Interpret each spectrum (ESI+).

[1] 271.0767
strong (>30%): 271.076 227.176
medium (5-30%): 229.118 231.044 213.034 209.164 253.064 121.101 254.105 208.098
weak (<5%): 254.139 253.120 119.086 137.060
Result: By mass alone: 121.101 C9H13+, 119.086 C9H11+. No formula scored well. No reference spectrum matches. Retention time: 1.9 min.

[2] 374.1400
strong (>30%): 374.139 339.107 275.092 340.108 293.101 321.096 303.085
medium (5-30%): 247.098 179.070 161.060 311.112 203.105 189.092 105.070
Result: By mass alone: 105.070 C8H9+. No formula scored well. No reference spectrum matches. Retention time: 2.0 min.

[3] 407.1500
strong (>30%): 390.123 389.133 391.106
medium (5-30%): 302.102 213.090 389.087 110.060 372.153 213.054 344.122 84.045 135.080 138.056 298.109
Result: Neutral losses: NH3 to 390.123. By mass alone: 138.056 C7H8NO2+, 84.045 C4H6NO+. No formula scored well. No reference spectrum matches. Retention time: 2.1 min.

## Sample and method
Source given for the study: environmental samples
MS platform: Q Exactive
Preparation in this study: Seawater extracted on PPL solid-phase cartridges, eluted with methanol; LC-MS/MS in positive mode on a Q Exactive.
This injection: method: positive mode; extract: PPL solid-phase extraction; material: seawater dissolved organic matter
Title: Marine DOM Hawaii K-Bay Survey
Keywords: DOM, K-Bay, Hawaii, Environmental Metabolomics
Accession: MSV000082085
